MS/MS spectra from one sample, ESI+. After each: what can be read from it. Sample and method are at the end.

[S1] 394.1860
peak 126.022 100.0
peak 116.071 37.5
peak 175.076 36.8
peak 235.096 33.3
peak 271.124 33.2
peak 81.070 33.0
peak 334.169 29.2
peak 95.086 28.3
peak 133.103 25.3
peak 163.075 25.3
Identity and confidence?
By mass alone: 116.071 C5H10NO2+, 95.086 C7H11+, 81.070 C6H9+. No confident formula. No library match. Retention 181 s.

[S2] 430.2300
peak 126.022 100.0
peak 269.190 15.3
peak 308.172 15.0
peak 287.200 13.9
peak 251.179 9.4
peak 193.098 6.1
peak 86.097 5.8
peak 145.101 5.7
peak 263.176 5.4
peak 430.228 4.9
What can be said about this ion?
By mass alone: 145.101 C11H13+, 86.097 C5H12N+. No confident formula. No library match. Retention 184 s.

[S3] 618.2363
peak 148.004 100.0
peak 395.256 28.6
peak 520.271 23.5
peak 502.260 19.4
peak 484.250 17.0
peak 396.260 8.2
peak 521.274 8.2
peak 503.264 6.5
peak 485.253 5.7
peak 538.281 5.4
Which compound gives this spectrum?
[M+Na]+ of C26H45NO10S2; a weak lead is 3-Sulfocholyltaurine, CC(CCC(=O)NCCS(=O)(=O)O)C1CCC2C3C(O)CC4CC(OS(=O)(=O)O)CCC4(C)C3CC(O)C12C or something close to it. Likely class: Steroids and steroid derivatives. Estimated probability 0.52. Retention 185 s.
Possible structures for C26H45NO10S2 [M+Na]+ (probability): 3-Sulfocholyltaurine, CC(CCC(=O)NCCS(=O)(=O)O)C1CCC2C3C(O)CC4CC(OS(=O)(=O)O)CCC4(C)C3CC(O)C12C 0.14 | CC(CCC(=O)NCCS(=O)(=O)O)C1CCC2C3C(OS(=O)(=O)O)CC4CC(O)CCC4(C)C3CC(O)C12C 0.09 | CC(CCC(=O)NCCS(=O)(=O)O)C1CCC2C3C(OS(=O)(=O)O)C(O)C4CC(O)CCC4(C)C3CCC12C 0.07 | something else 0.70

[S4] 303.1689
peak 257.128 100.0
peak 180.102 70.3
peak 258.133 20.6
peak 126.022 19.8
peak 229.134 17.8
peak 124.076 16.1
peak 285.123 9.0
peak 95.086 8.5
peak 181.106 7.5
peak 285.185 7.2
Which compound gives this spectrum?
Mass differences fit C2H6O to 257.128. Tentative composition C17H23N2O3+. This scan alone may not settle the call. Estimated probability 0.60. Retention 183 s.

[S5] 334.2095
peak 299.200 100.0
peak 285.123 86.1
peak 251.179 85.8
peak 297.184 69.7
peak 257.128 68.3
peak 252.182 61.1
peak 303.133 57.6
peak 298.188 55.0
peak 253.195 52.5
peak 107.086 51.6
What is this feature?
Mass differences fit 2 H2O to 298.188. Composition C20H29O4+; not identified further. The selected precursor is its M+1 isotope peak. Estimated probability 0.97. Retention 189 s.

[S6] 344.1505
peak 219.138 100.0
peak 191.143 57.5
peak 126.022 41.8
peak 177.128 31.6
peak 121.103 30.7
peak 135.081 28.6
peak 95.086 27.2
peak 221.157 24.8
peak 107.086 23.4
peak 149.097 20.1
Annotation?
C16H26NO5S+; most likely C16H25NO5S as [M+H]+. No structure assigned. Estimated probability 0.84. Retention 180 s.

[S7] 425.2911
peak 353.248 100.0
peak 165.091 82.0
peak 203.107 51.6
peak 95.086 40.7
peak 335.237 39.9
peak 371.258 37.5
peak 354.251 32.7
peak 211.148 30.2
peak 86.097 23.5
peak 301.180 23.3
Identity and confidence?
Mass differences fit 3 H2O to 371.258. By mass alone: 95.086 C7H11+, 86.097 C5H12N+. Often a marker: 86.097 (leucine or isoleucine immonium); isomers are possible. No confident formula. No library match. Retention 187 s.

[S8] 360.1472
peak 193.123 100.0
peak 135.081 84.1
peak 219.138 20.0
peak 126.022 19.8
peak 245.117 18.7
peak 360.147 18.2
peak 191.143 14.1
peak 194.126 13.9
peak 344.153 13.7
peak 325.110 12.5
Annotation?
Mass differences fit H2O + NH3 to 325.110. C16H26NO6S+; most likely C16H25NO6S as [M+H]+. No structure assigned. This scan alone may not settle the call. Estimated probability 0.74. Retention 177 s.
Possible structures for C16H25NO6S [M+H]+ (probability): COc1cc(CCCCCCC(=O)NCCS(=O)(=O)O)ccc1O (in silico) 0.14 | something else 0.86

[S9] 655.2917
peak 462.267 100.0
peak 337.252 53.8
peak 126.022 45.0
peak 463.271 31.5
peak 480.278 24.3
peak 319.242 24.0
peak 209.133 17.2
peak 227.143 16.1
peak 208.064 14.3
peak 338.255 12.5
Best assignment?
Peaks explained: 227.143 C16H19O+, 208.064 C7H14NO4S+, 126.022 C2H8NO3S+. C28H51N2O11S2+; most likely C28H47NO11S2 as [M+NH4]+. No structure assigned. Estimated probability 0.75. Retention 187 s.

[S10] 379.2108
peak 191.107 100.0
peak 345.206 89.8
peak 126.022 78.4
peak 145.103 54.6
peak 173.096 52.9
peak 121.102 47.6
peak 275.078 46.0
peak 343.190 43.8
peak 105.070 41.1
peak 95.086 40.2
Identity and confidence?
Mass differences fit 2 H2O to 343.190. By mass alone: 121.102 C9H13+, 105.070 C8H9+, 95.086 C7H11+. No confident formula. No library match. Retention 179 s.

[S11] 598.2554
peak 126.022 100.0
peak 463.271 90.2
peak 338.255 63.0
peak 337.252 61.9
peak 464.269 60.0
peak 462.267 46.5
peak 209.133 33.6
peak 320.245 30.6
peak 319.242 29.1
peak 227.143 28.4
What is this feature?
No confident formula. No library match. Retention 184 s.

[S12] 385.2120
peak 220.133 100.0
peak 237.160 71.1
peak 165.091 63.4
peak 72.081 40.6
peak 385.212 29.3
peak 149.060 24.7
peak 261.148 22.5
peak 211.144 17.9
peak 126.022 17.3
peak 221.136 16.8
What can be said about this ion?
Tentative composition C22H29N2O4+. Estimated probability 0.78. Retention 182 s.

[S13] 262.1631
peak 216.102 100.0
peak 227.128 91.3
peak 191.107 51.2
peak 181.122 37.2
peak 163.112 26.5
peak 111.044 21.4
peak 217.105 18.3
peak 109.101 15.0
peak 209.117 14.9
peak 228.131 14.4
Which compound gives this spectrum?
C12H24NO5+; most likely C12H20O5 as [M+NH4]+. No structure assigned. Estimated probability 0.94. Retention 185 s.
Possible structures for C12H20O5 [M+NH4]+ (probability): 4-Oxododecanedioic acid, O=C(O)CCCCCCCC(=O)CCC(=O)O 0.30 | 6-Oxododecanedioic acid, O=C(O)CCCCCC(=O)CCCCC(=O)O 0.04 | something else 0.66

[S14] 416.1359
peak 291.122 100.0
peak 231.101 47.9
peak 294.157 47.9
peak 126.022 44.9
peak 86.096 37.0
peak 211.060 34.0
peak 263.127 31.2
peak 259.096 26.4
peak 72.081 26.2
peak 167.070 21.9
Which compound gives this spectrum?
C18H26NO8S+; most likely C18H25NO8S as [M+H]+. No structure assigned. Estimated probability 0.77. Retention 179 s.
Possible structures for C18H25NO8S [M+H]+ (probability): COC1=C(OC)C(=O)C(CC=C(C)CCC(=O)NCCS(=O)(=O)O)=C(C)C1=O (in silico) 0.21 | something else 0.79

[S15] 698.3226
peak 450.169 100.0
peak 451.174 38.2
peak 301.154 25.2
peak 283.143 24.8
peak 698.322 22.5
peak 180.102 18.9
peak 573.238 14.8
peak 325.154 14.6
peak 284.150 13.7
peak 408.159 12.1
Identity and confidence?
C35H48N5O8S+; most likely C35H47N5O8S as [M+H]+. No structure assigned. Estimated probability 0.85. Retention 192 s.

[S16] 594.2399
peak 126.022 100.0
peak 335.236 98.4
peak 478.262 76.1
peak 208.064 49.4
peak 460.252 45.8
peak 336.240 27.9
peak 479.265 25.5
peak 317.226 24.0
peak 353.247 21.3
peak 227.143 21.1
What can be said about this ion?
C26H44NO10S2+; most likely C26H43NO10S2 as [M+H]+. No structure assigned. Likely class: Steroids and steroid derivatives. Estimated probability 0.75. Retention 178 s.

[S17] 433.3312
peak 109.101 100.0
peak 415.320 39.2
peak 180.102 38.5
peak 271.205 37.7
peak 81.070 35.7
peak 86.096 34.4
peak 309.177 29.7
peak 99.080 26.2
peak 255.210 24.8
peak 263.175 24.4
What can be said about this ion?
Mass differences fit H2O to 415.320. By mass alone: 109.101 C8H13+, 86.096 C5H12N+, 81.070 C6H9+. Often a marker: 86.096 (leucine or isoleucine immonium); isomers are possible. No confident formula. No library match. Retention 190 s.

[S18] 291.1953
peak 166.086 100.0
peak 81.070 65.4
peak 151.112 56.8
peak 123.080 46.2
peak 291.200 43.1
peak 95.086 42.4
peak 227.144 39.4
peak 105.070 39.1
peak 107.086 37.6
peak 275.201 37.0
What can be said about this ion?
Composition C18H27O3+; not identified further. Estimated probability 1.00. Retention 181 s.

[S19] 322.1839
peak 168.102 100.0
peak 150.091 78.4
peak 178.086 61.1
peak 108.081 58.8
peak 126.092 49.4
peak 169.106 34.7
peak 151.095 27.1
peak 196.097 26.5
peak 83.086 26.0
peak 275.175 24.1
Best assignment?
C17H25N2O4+; most likely C17H24N2O4 as [M+H]+. No structure assigned. The selected precursor is its M+1 isotope peak. Estimated probability 0.78. Retention 191 s.

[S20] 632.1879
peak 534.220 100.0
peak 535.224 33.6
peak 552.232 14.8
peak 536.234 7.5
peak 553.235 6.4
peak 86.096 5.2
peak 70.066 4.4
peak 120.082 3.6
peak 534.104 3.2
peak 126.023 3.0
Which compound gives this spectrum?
Mass differences fit SO3 to 552.232. By mass alone: 86.096 C5H12N+. No confident formula. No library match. Retention 179 s.

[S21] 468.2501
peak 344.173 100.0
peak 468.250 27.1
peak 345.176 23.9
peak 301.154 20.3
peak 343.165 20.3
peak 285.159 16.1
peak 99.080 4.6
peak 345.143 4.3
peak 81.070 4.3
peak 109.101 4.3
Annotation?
Candidate ion formulas, none certain: C26H34N3O5+, score 0.42. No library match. Retention 190 s.

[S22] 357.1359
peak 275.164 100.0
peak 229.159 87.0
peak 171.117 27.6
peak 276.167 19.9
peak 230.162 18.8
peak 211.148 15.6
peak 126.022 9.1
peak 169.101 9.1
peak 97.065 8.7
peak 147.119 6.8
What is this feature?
By mass alone: 171.117 C13H15+, 169.101 C13H13+. No confident formula. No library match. Retention 184 s.

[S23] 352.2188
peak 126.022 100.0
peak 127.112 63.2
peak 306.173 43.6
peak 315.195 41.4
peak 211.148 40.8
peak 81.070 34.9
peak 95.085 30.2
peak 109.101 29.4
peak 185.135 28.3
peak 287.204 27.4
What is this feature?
Tentative composition C20H31O5+. The selected precursor is its M+1 isotope peak. Estimated probability 0.74. Retention 191 s.

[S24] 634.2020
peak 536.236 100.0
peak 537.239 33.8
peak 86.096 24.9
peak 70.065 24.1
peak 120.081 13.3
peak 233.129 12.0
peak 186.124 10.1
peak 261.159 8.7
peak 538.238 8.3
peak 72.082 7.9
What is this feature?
By mass alone: 120.081 C8H10N+, 86.096 C5H12N+, 70.065 C4H8N+. Often a marker: 86.096 (leucine or isoleucine immonium), 70.065 (proline immonium); isomers are possible. No confident formula. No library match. Retention 189 s.

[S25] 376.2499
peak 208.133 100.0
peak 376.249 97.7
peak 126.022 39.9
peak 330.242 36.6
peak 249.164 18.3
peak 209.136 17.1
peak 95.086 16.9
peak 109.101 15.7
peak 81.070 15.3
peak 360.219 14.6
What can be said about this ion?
Tentative composition C22H34NO4+. This scan alone may not settle the call. Estimated probability 0.75. Retention 189 s.

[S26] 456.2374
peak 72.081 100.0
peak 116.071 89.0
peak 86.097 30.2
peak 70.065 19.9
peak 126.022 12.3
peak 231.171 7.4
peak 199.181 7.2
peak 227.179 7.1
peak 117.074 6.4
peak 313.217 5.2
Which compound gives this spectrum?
By mass alone: 116.071 C5H10NO2+, 86.097 C5H12N+, 72.081 C4H10N+. Often a marker: 86.097 (leucine or isoleucine immonium); isomers are possible. No confident formula. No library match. Retention 185 s.

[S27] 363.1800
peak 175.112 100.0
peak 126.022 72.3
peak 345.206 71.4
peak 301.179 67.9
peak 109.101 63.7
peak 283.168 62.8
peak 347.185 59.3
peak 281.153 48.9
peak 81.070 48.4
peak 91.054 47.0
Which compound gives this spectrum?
C20H27O6+; most likely C20H26O6 as [M+H]+. No structure assigned. Estimated probability 0.85. Retention 192 s.
Possible structures for C20H26O6 [M+H]+ (probability): Enmein, C=C1C(=O)C23CC1CCC2C12COC(O)C1C(C)(C)C(O)CC2OC3=O 0.19 | C=C1C2CCC3C(C2)(C(=O)OC2CCC4(C)COC5OC(O)C23C54)C1O 0.04 | CC1CCC2(C)C(C(=O)O)=CC(=O)CC2C1(C)CCC1=CC(=O)OC1O 0.03 | C=C1C2CC3(C(=O)OC4CCC(C)(C)C5C(O)OCC45C3C3OC23)C1O 0.03 | something else 0.71

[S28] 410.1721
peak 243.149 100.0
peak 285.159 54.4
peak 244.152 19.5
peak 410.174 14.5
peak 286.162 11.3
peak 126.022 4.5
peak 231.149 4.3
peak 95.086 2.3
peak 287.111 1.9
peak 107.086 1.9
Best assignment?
Assigned ions: 285.159 C17H21N2O2+, 243.149 C15H19N2O+, 126.022 C2H8NO3S+. Tentative composition C19H28N3O5S+. Estimated probability 0.58. Retention 187 s.

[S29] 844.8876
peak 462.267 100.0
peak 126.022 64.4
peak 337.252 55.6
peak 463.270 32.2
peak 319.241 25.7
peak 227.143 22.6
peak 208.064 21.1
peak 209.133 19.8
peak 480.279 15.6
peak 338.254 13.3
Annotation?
No confident formula. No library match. Retention 188 s.

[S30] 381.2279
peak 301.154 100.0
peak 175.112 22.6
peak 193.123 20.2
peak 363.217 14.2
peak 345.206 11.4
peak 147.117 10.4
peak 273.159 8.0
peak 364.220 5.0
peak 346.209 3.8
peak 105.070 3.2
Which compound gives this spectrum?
Mass differences fit H2O to 363.217, 2 H2O to 345.206. Composition C21H33O6+; not identified further. This scan alone may not settle the call. Much of the strong signal is not assigned to this ion. Retention 190 s.

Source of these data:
Organism: Mus musculus
Acquired on: Q-Exactive
Preparation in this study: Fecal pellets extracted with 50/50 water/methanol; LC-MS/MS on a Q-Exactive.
Run details: material: feces; dose: 8 weeks; time: collection 10; treatment: room air control; genotype: LDLR knockout; extract: 50/50 water/methanol; setting: On counter; medium: high-fat diet; cage: 4; latitude and longitude as deposited: 32.84 N, 117.26 W
Dataset: Mouse Fecal Metabolites
